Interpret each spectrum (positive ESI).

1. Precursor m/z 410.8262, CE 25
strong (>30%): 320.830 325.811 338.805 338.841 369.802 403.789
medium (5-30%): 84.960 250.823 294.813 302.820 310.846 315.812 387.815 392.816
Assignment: Likely inorganic or metal-containing ion. (p = 0.80).

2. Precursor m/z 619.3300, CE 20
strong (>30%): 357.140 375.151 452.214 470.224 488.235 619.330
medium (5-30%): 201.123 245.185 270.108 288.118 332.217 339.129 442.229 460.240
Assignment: Ion C26H47N6O11+, likely [M+H]+ of C26H46N6O11; structure open. A better scan would help confirm this. (p = 0.89).
Fragment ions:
- m/z 201.123 C9H17N2O3+
- m/z 245.185 C12H25N2O3+
- m/z 270.108 C11H16N3O5+
- m/z 288.118 C11H18N3O6+
- m/z 332.217 C15H30N3O5+
- m/z 375.151 C14H23N4O8+
- m/z 452.214 C19H34NO11+
- m/z 460.240 C19H34N5O8+
- m/z 470.224 C20H32N5O8+
- m/z 488.235 C20H34N5O9+
- m/z 619.330 C26H47N6O11+ (precursor)

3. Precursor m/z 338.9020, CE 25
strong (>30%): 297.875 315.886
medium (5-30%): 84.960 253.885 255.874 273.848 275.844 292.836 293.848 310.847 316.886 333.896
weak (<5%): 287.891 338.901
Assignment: Likely inorganic or metal-containing ion. (p = 0.80).

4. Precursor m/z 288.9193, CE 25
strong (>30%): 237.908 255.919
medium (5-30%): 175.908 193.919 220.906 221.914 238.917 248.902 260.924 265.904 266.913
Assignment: Likely inorganic or metal-containing ion. (p = 0.80).

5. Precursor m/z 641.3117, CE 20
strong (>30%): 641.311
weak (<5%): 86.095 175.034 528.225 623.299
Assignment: The ion is C26H46N6NaO11+. Another ion of the same compound would help confirm this.

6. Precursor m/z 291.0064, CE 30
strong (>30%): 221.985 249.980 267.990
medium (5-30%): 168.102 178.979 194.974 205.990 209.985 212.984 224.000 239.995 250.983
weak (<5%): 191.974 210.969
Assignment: Likely inorganic or metal-containing ion. (p = 0.80).

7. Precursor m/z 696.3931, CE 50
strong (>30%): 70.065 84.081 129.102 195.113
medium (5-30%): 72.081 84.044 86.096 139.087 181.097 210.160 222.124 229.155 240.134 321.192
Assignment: The ion is C32H54N7O10+. A better scan would help confirm this. (p = 0.90).
Fragment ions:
- m/z 70.065 C4H8N+
- m/z 72.081 C4H10N+
- m/z 84.044 C4H6NO+
- m/z 84.081 C5H10N+
- m/z 86.096 C5H12N+
- m/z 129.102 C6H13N2O+
- m/z 139.087 C7H11N2O+
- m/z 181.097 C9H13N2O2+
- m/z 195.113 C10H15N2O2+
- m/z 210.160 C11H20N3O+
- m/z 222.124 C11H16N3O2+
- m/z 229.155 C11H21N2O3+
- m/z 240.134 C11H18N3O3+
- m/z 321.192 C16H25N4O3+

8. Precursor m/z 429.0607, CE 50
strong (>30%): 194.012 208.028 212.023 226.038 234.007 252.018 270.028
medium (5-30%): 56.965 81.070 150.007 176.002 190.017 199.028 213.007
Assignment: Reads as calcium adduct ion (CaC18H17N2O8+). (p = 0.67).

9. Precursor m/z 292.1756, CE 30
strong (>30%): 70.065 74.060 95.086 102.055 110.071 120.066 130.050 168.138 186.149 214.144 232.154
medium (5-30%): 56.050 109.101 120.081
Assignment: Ion C13H26NO6+, likely [M+H]+ of C13H25NO6; structure open. (p = 0.83).
Fragment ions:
- m/z 56.050 C3H6N+
- m/z 70.065 C4H8N+
- m/z 74.060 C3H8NO+
- m/z 95.086 C7H11+
- m/z 102.055 C4H8NO2+
- m/z 109.101 C8H13+
- m/z 120.066 C4H10NO3+
- m/z 120.081 C8H10N+
- m/z 130.050 C5H8NO3+
- m/z 168.138 C10H18NO+
- m/z 186.149 C10H20NO2+
- m/z 214.144 C11H20NO3+ (loss of C2H6O3)
- m/z 232.154 C11H22NO4+ (loss of C2H4O2)

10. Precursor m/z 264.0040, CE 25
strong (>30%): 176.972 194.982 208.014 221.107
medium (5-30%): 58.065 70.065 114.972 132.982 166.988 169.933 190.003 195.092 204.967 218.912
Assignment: Likely inorganic or metal-containing ion. (p = 0.80).

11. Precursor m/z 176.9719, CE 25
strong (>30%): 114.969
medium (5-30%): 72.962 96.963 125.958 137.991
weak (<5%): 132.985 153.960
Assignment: Best ion formula, uncertain: CH7O6P2+. Much of the strong signal is not assigned to this ion.

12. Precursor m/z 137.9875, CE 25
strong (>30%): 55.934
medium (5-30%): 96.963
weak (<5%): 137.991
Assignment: Likely inorganic or metal-containing ion. (p = 0.80).

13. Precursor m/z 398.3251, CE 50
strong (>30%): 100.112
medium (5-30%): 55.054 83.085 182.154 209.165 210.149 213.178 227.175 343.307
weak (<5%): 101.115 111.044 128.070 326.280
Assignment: Best ion formula, uncertain: C23H44NO4+. (p = 0.57).
Fragment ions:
- m/z 55.054 C4H7+
- m/z 83.085 C6H11+
- m/z 100.112 C6H14N+
- m/z 111.044 C6H7O2+
- m/z 128.070 C6H10NO2+
- m/z 182.154 C11H20NO+
- m/z 210.149 C12H20NO2+

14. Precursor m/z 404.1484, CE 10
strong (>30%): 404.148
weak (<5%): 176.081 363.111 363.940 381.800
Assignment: The ion is C19H23ClN5O3+. A better scan would help confirm this.

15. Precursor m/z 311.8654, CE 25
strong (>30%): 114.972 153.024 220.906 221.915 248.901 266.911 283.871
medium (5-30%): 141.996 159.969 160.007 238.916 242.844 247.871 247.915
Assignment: Likely inorganic or metal-containing ion. (p = 0.65).

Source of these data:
Species named by the depositors: Homo sapiens
Dataset: Recurrent unidentified spectra of human plasma (consensus spectra)
